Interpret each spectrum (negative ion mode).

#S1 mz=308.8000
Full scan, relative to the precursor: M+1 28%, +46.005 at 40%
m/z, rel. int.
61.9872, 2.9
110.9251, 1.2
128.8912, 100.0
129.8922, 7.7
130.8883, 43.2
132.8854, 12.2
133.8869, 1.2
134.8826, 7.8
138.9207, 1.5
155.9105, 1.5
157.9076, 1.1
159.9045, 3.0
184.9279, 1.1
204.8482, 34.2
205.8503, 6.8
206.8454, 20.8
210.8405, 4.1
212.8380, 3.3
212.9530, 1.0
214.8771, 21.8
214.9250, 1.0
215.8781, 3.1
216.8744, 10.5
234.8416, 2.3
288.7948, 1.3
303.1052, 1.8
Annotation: Likely inorganic or metal-containing ion. Eluted at 7.4 min. CE 40.

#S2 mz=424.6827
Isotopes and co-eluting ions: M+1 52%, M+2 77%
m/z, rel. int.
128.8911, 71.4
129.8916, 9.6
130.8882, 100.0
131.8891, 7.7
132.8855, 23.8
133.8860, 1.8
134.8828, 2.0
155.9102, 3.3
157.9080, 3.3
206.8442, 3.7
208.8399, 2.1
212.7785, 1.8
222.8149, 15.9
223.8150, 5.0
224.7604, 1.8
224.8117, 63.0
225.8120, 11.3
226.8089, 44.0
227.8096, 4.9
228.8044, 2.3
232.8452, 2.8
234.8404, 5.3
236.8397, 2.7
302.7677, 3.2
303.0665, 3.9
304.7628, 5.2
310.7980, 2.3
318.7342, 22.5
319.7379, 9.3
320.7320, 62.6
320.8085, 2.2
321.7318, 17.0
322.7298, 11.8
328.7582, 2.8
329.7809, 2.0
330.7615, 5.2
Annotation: Likely inorganic or metal-containing ion. Eluted at 7.4 min. CE 40.

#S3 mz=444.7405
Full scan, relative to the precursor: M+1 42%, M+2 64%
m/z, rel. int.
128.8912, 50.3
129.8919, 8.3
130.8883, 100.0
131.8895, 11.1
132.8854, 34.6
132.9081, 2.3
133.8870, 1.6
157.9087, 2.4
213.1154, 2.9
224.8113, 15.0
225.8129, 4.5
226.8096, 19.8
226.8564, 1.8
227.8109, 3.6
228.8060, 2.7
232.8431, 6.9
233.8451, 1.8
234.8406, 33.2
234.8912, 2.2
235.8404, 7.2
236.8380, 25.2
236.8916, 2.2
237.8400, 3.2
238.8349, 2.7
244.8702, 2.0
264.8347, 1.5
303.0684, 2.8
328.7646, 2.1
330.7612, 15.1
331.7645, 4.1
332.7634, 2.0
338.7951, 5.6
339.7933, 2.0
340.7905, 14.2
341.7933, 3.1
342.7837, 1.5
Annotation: Likely inorganic or metal-containing ion. Eluted at 7.4 min. CE 40.

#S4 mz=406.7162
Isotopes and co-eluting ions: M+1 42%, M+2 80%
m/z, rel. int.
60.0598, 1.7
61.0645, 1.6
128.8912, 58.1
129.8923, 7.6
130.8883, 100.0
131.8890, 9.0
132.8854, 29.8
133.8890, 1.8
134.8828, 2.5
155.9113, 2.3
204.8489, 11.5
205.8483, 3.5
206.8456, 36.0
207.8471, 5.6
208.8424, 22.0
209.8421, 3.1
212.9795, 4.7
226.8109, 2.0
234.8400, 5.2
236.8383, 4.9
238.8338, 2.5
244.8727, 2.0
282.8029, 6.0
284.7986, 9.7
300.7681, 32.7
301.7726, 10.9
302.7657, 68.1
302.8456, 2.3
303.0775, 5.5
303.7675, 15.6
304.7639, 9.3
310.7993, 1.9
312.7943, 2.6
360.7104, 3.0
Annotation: Likely inorganic or metal-containing ion. Eluted at 7.4 min. CE 40.

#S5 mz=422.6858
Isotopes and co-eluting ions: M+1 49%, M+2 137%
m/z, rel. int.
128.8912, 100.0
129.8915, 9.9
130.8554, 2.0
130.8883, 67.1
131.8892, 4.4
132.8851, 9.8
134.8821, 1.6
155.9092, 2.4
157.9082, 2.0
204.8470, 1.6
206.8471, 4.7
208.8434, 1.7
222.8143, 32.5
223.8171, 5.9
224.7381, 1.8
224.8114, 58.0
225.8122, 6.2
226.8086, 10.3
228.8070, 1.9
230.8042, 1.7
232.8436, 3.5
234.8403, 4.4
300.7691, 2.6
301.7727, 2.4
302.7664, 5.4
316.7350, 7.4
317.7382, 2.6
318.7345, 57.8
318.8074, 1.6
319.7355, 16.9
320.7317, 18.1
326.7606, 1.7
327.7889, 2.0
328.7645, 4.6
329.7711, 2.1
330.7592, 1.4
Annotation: Likely inorganic or metal-containing ion. Eluted at 7.4 min. CE 40.

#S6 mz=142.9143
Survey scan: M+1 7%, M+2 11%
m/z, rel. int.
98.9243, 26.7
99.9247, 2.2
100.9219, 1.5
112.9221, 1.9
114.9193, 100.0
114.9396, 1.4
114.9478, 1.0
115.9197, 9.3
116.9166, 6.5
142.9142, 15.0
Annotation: Likely inorganic or metal-containing ion. Eluted at 7.4 min. CE 40.

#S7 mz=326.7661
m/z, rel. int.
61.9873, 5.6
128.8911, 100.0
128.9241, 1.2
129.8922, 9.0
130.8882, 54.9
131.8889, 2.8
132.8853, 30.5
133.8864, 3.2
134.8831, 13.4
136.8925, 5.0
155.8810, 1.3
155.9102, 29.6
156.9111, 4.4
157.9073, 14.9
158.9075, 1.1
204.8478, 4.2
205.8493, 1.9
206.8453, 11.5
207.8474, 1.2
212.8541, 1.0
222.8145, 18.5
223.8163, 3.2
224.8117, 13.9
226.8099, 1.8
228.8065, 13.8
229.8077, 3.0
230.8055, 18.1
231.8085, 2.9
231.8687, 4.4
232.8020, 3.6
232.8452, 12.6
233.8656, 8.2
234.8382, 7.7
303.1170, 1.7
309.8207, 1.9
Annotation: Likely inorganic or metal-containing ion. The spectrum may be mixed. Eluted at 7.4 min. CE 40.

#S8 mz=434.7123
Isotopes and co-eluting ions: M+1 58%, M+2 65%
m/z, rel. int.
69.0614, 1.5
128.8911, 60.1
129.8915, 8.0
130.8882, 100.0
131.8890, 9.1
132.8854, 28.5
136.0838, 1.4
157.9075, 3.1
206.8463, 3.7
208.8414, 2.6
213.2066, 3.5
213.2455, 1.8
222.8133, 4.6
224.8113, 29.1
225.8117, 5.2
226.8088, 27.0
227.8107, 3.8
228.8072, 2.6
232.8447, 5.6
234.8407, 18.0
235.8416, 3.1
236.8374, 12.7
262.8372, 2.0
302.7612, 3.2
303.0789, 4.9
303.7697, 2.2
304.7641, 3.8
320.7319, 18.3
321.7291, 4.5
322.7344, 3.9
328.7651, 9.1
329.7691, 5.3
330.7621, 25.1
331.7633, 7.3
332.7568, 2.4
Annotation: Likely inorganic or metal-containing ion. Eluted at 7.4 min. CE 40.

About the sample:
Sample origin: Homo sapiens
MS platform: Thermo Q Exactive HF-X Orbitrap
Method: negative ion mode
Strain: SNU-668 Erastin-resistant
Genotype: non-targeting control shRNA
Material: gastric cancer cells
Sample: treatment: Control; chromatography: Reversed phase; ACQUITY UPLC HSS T3 (100 x 2.1 mm, 1.8 µm)
Data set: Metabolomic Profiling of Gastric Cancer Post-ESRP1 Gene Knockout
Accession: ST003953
